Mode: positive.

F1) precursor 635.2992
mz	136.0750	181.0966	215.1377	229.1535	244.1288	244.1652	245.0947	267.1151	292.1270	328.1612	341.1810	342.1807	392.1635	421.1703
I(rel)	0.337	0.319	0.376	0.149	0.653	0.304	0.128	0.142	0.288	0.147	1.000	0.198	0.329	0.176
Ion formula probably C24H43N8O12+. This spectrum alone may not be enough to confirm it. Eluted at 132 s.
Assigned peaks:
  244.1652 C11H22N3O3+
  136.0750 C8H10NO+

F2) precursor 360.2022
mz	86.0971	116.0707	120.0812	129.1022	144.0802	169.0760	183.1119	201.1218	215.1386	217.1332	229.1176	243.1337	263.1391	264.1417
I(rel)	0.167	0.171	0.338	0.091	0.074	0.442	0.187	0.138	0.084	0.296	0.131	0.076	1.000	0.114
Low-mass fragments fit 116.0707 C5H10NO2+, 86.0971 C5H12N+. Possible markers: 86.0971 (leucine or isoleucine immonium). Eluted at 160 s.

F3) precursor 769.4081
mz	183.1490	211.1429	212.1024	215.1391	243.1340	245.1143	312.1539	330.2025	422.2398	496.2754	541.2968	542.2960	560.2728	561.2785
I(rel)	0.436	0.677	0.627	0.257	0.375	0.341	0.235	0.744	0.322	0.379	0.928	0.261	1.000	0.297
Likely formula C34H56N8O12 ([M+H]+, ion C34H57N8O12+). This scan alone may not settle the call. Eluted at 196 s.
Assigned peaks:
  215.1391 C10H19N2O3+
  212.1024 C9H14N3O3+
  183.1490 C10H19N2O+

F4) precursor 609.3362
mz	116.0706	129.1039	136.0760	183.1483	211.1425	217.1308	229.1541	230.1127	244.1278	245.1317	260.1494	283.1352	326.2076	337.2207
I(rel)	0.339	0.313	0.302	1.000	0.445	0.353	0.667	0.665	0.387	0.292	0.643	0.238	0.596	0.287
Low-mass fragments fit 116.0706 C5H10NO2+. Eluted at 232 s.

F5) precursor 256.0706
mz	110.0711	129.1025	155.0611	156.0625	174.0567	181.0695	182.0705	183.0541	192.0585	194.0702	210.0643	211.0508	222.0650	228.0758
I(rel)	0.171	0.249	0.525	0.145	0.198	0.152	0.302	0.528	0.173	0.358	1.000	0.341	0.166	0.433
Likely formula C13H9N3O3 ([M+H]+, ion C13H10N3O3+). This scan alone may not settle the call. Eluted at 256 s.
Assigned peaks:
  228.0758 C12H10N3O2+ (loss of CO)
  211.0508 C12H7N2O2+ (loss of CH3NO)
  210.0643 C12H8N3O+ (loss of CH2O2)
  194.0702 C12H8N3+ (loss of CH2O3)
  183.0541 C11H7N2O+ (loss of C2H3NO2)
  182.0705 C11H8N3+ (loss of C2H2O3)
  174.0567 C10H8NO2+ (loss of C3H2N2O)
  155.0611 C10H7N2+

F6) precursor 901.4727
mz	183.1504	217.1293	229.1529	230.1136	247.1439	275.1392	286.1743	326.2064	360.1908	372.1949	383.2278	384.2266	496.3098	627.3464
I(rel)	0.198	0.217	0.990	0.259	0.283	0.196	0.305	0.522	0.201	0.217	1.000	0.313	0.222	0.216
No annotation. Eluted at 257 s.

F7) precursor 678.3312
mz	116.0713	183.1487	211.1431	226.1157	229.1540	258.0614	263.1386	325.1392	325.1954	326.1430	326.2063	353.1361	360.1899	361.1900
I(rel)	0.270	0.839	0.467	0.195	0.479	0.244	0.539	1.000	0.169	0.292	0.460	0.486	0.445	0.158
Low-mass fragments fit 116.0713 C5H10NO2+. Eluted at 262 s.

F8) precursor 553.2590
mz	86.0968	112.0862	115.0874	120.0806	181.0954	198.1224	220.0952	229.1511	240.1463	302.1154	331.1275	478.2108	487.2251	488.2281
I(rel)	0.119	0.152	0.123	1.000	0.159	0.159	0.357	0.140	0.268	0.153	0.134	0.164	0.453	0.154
Precursor loses C12H20O10 to 229.1511. Low-mass fragments fit 115.0874 C5H11N2O+, 86.0968 C5H12N+. Eluted at 271 s.

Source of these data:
Source given for the study: environmental samples
Mass spectrometer: maXis
Study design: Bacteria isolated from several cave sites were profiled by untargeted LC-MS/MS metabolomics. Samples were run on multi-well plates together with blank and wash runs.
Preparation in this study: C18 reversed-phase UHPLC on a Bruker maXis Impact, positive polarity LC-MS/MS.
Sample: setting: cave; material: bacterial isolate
Title: Cave Bacteria Metabolic Profiling
Keywords: Cave Bacteria
MassIVE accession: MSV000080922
